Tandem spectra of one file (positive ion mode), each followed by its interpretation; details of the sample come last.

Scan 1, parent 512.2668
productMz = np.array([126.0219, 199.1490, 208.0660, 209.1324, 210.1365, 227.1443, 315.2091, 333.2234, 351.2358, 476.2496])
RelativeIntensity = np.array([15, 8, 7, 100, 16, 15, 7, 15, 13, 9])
label = ["C2H8NO3S+", "C15H19+", "", "C16H17+", "", "", "C24H27+", "C21H33OS+", "", ""]
Interpretation: Likely formula C26H41NO7S ([M+H]+, ion C26H42NO7S+). Class: Steroids and steroid derivatives. tR 251 s.
Chance of each structure for C26H41NO7S [M+H]+: CC(CCC(=O)NCCS(=O)(=O)O)C1CCC2C3C(O)CC4=CC(=O)CCC4(C)C3CC(O)C12C (in silico), p=0.11; not listed, p=0.89

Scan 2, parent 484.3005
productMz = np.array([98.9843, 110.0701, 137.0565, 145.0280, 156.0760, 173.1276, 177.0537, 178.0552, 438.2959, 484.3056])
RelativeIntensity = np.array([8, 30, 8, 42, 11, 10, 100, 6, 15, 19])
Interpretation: Neutral losses: CH2O2 to 438.2959. Low-mass fragments fit 156.0760 C6H10N3O2+. Formula: undetermined. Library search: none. tR 251 s.

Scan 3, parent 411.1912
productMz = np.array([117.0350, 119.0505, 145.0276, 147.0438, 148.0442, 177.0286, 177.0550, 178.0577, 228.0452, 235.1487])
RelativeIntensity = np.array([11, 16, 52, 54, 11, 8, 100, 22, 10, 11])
label = ["", "", "C9H5O2+", "C9H7O2+ coumaroyl acylium", "", "C8H5N2O3+", "C10H9O3+ feruloyl acylium", "", "", "C18H19+"]
Interpretation: Likely COc1cc(C=CC(=O)NCCCCNC(=O)C=Cc2ccc(O)cc2)ccc1O (C23H26N2O5, [M+H]+). Class: Cinnamic acids and derivatives. tR 253 s.
Chance of each structure for C23H26N2O5 [M+H]+: COc1cc(C=CC(=O)NCCCCNC(=O)C=Cc2ccc(O)cc2)ccc1O, p=0.75; not listed, p=0.25

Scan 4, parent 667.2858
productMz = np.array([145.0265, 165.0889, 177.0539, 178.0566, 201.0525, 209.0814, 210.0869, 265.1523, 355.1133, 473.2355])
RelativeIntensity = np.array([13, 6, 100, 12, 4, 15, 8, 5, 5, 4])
label = ["", "", "C10H9O3+", "", "", "C11H13O4+", "", "", "", ""]
Interpretation: Ion formula probably C35H43N2O11+. tR 255 s.

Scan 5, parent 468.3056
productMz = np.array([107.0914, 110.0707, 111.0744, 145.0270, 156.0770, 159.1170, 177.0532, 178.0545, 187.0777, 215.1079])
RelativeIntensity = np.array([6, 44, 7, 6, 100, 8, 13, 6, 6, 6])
label = ["", "C5H8N3+", "", "", "C6H10N3O2+", "C12H15+", "C8H7N3O2+•", "", "", ""]
Interpretation: Likely formula C24H41N3O6 ([M+H]+, ion C24H42N3O6+). A better scan would help confirm this. tR 257 s.
Chance of each structure for C24H41N3O6 [M+H]+: CCCCCCCCC1OOC(CCCCCCCC(=O)NC(Cc2cnc[nH]2)C(=O)O)O1 (in silico), p=0.13; not listed, p=0.87

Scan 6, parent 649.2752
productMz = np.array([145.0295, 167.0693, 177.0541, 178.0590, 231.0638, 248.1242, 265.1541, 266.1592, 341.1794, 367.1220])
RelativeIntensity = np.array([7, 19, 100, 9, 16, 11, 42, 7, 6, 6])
label = ["", "C9H11O3+", "C10H9O3+", "", "C13H11O4+", "", "C14H21N2O3+", "", "C14H29O9+", ""]
Interpretation: Likely formula C35H40N2O10 ([M+H]+, ion C35H41N2O10+). A better scan would help confirm this. tR 258 s.

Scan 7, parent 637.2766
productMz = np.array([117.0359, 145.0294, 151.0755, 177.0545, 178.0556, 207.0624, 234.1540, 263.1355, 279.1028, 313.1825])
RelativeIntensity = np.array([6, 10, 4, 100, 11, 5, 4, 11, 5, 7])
label = ["", "", "C9H11O2+", "C10H9O3+", "", "C7H7N6O2+", "", "C9H19N4O5+", "C18H15O3+", ""]
Interpretation: Ion formula probably C35H37N6O6+. tR 258 s.

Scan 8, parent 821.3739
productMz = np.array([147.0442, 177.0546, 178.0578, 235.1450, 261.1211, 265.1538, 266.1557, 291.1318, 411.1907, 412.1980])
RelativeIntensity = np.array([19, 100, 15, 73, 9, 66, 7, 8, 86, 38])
label = ["C9H7O2+", "C10H9O3+", "", "C13H19N2O2+", "", "C14H21N2O3+", "", "", "C23H27N2O5+", "C20H30NO8+"]
Interpretation: Ion formula probably C46H53N4O10+. tR 260 s.

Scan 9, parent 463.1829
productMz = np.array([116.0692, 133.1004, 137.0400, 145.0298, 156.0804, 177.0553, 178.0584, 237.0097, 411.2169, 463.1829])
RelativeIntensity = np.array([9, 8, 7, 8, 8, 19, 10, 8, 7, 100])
label = ["", "C10H13+", "", "", "C11H10N+", "C10H9O3+", "", "", "", "precursor"]
Interpretation: [M+Na]+ of C24H28N2O6; best candidate, uncertain: Diferuloyl putrescine, COc1cc(C=CC(=O)NCCCCNC(=O)C=Cc2ccc(O)c(OC)c2)ccc1O. Another ion of the same compound would help confirm this. tR 261 s.

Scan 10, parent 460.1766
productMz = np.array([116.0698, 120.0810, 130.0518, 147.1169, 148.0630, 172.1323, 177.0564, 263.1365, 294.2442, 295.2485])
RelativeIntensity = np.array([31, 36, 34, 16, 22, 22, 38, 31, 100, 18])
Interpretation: Low-mass fragments fit 147.1169 C11H15+, 120.0810 C8H10N+, 116.0698 C5H10NO2+. Formula: undetermined. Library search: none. tR 263 s.

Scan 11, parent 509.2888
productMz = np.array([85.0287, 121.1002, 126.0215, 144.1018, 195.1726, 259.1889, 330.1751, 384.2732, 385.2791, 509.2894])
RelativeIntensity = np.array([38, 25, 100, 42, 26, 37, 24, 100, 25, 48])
label = ["C4H5O2+", "C9H13+", "C2H8NO3S+", "C7H14NO2+", "", "C14H27O4+", "C16H28NO4S+", "C21H38NO5+", "", "precursor"]
Interpretation: Likely formula C23H44N2O8S ([M+H]+, ion C23H45N2O8S+). Class: Fatty Acyls. tR 263 s.
Chance of each structure for C23H44N2O8S [M+H]+: C[N+](C)(C)CC(CC(=O)[O-])OC(=O)CCCCCCCCCCCCC(=O)NCCS(=O)(=O)O (in silico), p=0.22; not listed, p=0.78

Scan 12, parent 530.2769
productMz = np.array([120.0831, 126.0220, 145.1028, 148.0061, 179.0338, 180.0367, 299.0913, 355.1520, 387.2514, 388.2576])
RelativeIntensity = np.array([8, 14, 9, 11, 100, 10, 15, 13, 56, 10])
label = ["", "", "", "", "C9H7O4+", "", "", "", "C24H35O4+", ""]
Interpretation: Ion formula probably C26H44NO8S+. A better scan would help confirm this. tR 265 s.

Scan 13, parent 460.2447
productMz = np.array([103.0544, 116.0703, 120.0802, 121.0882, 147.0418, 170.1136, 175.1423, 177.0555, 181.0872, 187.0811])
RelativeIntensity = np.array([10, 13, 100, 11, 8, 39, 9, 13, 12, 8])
label = ["C8H7+", "C5H10NO2+", "C8H10N+", "C8H11N+•", "", "", "", "C10H9O3+", "", ""]
Interpretation: Likely formula C24H33N3O6 ([M+H]+, ion C24H34N3O6+). A better scan would help confirm this. tR 268 s.

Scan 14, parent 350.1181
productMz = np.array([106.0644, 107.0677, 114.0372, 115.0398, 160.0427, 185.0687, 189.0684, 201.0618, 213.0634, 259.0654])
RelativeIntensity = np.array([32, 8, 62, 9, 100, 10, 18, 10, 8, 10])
label = ["C7H8N+", "", "C5H8NS+", "", "C6H10NO2S+", "C8H11NO4+•", "C7H13N2O2S+", "", "", "C14H13NO2S+•"]
Interpretation: [M+H]+ of C16H19N3O4S; probably Ampicillin, CC1(C)SC2C(NC(=O)C(N)c3ccccc3)C(=O)N2C1C(=O)O or a near isomer. Class: Lactams. tR 269 s.
Chance of each structure for C16H19N3O4S [M+H]+: Ampicillin, CC1(C)SC2C(NC(=O)C(N)c3ccccc3)C(=O)N2C1C(=O)O, p=0.86; not listed, p=0.14

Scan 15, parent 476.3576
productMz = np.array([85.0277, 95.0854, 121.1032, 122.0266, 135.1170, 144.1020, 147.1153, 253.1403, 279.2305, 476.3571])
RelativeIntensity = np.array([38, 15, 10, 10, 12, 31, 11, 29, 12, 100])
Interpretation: Ion formula probably C25H50NO7+. A better scan would help confirm this. tR 270 s.

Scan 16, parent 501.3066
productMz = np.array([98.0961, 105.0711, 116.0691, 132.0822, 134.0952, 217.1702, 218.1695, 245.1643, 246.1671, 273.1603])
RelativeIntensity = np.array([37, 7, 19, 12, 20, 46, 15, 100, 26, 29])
label = ["C6H12N+", "", "", "", "", "C14H21N2+", "", "C15H21N2O+", "", "C16H21N2O2+"]
Interpretation: Likely formula C27H40N4O5 ([M+H]+, ion C27H41N4O5+). A better scan would help confirm this. tR 271 s.

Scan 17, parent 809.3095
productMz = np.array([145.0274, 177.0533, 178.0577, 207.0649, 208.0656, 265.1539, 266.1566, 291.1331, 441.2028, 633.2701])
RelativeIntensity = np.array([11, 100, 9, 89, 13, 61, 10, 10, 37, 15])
label = ["C9H5O2+", "", "", "C11H11O4+", "", "C14H21N2O3+", "", "C15H19N2O4+", "C24H29N2O6+", "C36H41O10+"]
Interpretation: Ion formula probably C41H49N2O15+. tR 271 s.

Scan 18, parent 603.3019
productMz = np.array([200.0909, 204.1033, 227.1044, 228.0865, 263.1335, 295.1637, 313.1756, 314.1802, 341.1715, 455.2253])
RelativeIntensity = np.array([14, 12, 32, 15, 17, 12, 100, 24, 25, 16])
label = ["C9H14NO4+", "", "C13H13N3O+•", "C10H14NO5+", "C9H19N4O5+", "C15H23N2O4+", "C15H25N2O5+", "", "C16H25N2O6+", "C23H35O9+"]
Interpretation: Likely formula C30H42N4O9 ([M+H]+, ion C30H43N4O9+). A better scan would help confirm this. tR 272 s.

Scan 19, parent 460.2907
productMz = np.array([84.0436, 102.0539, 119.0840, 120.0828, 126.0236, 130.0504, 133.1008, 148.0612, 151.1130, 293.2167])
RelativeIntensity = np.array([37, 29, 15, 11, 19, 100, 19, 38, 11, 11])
label = ["C4H6NO+", "C4H8NO2+", "", "", "", "C5H8NO3+", "C10H13+", "C5H10NO4+", "", ""]
Interpretation: Ion formula probably C23H42NO8+. tR 273 s.

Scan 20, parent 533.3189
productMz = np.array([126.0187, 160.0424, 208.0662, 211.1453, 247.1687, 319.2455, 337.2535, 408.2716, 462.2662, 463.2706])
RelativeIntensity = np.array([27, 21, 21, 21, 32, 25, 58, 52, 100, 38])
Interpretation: Low-mass fragments fit 126.0187 C5H4NO3+. Formula: undetermined. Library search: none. tR 273 s.

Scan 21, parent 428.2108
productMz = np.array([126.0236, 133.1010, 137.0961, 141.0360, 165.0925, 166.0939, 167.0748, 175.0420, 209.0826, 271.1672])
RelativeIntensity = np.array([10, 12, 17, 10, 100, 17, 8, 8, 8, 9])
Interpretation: Ion formula probably C21H34NO6S+. tR 274 s.

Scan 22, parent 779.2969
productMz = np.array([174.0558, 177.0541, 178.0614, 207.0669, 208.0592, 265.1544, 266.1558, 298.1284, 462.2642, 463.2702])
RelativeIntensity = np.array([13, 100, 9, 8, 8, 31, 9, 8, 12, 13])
label = ["C10H8NO2+", "C10H9O3+", "", "", "C10H10NO4+", "C14H21N2O3+", "", "C14H20NO6+", "C29H36NO4+", "C26H39O7+"]
Interpretation: Likely formula C40H46N2O14 ([M+H]+, ion C40H47N2O14+). A better scan would help confirm this. tR 275 s.

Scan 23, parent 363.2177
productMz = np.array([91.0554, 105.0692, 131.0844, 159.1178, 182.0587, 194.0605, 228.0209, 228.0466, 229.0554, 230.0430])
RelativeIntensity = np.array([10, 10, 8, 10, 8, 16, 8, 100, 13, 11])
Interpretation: Ion formula probably C21H31O5+. A better scan would help confirm this. Much of the strong signal is not assigned to this ion. tR 276 s.

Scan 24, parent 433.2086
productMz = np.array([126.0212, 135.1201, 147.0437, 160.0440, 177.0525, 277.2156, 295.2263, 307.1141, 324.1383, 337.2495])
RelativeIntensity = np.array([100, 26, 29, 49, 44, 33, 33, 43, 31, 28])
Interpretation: Formula: undetermined. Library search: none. tR 277 s.

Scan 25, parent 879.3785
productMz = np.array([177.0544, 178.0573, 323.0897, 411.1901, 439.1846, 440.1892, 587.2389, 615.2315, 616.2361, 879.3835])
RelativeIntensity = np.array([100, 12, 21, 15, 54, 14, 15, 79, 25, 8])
label = ["C10H9O3+", "", "", "C23H27N2O5+", "", "", "", "", "", "precursor"]
Interpretation: Likely formula C48H54N4O12 ([M+H]+, ion C48H55N4O12+). tR 279 s.

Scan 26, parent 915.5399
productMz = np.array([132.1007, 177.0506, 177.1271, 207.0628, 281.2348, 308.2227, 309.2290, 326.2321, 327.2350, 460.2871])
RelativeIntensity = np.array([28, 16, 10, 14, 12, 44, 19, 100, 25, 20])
label = ["", "C5H9N2O5+", "C12H17O+", "", "", "C18H30NO3+", "", "C18H32NO4+", "", "C33H36N2+•"]
Interpretation: Ion formula probably C46H79N2O16+. Another ion of the same compound would help confirm this. tR 280 s.

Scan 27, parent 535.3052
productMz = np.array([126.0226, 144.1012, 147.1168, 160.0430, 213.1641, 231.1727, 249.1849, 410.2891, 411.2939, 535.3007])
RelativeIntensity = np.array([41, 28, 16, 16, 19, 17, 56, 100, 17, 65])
label = ["C2H8NO3S+", "C7H14NO2+", "C11H15+", "C6H10NO2S+", "C16H21+", "", "C16H25O2+", "C23H40NO5+", "", "precursor"]
Interpretation: Likely formula C25H46N2O8S ([M+H]+, ion C25H47N2O8S+). tR 280 s.
Chance of each structure for C25H46N2O8S [M+H]+: C[N+](C)(C)CC(CC(=O)[O-])OC(=O)CCCCCCCC=CCCCCCC(=O)NCCS(=O)(=O)O (in silico), p=0.22; not listed, p=0.78

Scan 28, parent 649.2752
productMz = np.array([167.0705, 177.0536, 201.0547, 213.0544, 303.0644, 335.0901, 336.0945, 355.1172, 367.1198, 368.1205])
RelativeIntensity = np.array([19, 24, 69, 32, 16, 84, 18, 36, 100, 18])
label = ["C9H11O3+", "C10H9O3+", "C12H9O3+", "C13H9O3+", "C19H11O4+", "C20H15O5+", "", "C20H19O6+", "C24H17NO3+•", ""]
Interpretation: Likely formula C35H40N2O10 ([M+H]+, ion C35H41N2O10+). tR 280 s.
Chance of each structure for C35H40N2O10 [M+H]+: COc1cc(C=CC(=O)NCCCCNC(=O)C=Cc2cc(OC)c3c(c2)C(CO)C(c2cc(OC)c(O)c(OC)c2)O3)ccc1O (in silico), p=0.10; not listed, p=0.90

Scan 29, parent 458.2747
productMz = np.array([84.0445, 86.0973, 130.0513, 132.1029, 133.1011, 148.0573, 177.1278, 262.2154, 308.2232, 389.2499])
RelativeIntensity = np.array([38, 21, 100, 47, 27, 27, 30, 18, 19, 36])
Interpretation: The ion is C23H40NO8+. A better scan would help confirm this. tR 280 s.

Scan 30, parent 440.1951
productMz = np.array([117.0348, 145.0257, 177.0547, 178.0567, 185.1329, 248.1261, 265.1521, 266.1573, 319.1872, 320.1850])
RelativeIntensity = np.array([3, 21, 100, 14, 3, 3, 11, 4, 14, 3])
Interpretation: Reads as metal adduct ion. tR 281 s.

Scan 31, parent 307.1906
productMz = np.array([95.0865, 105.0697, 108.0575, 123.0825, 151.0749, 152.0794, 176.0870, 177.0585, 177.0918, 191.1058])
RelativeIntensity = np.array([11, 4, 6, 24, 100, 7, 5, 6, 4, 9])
label = ["", "C8H9+", "", "", "C9H11O2+", "", "", "", "C11H13O2+", "C12H15O2+"]
Interpretation: [M+H]+ of C18H26O4; best candidate, uncertain: 5'-Carboxy-gamma-chromanol, Cc1c(O)cc2c(c1C)OC(C)(CCCC(C)C(=O)O)CC2. tR 286 s.
Chance of each structure for C18H26O4 [M+H]+: 5'-Carboxy-gamma-chromanol, Cc1c(O)cc2c(c1C)OC(C)(CCCC(C)C(=O)O)CC2, p=0.56; Cc1cc(O)c(C)c2c1OC(C)(CCCC(C)C(=O)O)CC2 (in silico), p=0.03; not listed, p=0.41

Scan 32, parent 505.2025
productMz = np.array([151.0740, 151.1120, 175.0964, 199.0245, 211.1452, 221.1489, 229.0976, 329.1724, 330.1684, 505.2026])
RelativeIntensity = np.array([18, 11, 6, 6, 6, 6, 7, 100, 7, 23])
label = ["", "C10H15O+", "C8H15O4+", "C8H7O6+", "", "", "", "C18H26NaO4+", "", "precursor"]
Interpretation: The ion is C24H34NaO10+. A better scan would help confirm this. tR 286 s.

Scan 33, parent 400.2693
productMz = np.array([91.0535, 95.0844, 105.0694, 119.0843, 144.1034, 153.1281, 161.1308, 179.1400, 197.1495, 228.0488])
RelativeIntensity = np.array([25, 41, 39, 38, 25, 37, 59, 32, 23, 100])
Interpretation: Ion formula probably C21H38NO6+. A better scan would help confirm this. tR 287 s.

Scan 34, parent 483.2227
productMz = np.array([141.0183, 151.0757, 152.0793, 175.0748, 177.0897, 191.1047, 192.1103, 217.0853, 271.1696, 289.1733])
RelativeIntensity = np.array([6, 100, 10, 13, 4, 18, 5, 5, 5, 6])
label = ["C6H5O4+", "C9H11O2+", "", "C11H11O2+", "", "", "", "C13H13O3+", "C18H23O2+", ""]
Interpretation: Likely formula C24H34O10 ([M+H]+, ion C24H35O10+). tR 287 s.

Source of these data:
Source: Mus musculus
Mass spectrometer: maXis
Preparation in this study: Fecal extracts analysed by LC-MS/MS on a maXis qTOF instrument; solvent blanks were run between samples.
Sample metadata: treatment: antibiotics (ampicillin, vancomycin, neomycin, metronidazole) and bile acid gavage; method: maXis qTOF, LC-MS/MS; material: feces; time: week 2, t=0
Project: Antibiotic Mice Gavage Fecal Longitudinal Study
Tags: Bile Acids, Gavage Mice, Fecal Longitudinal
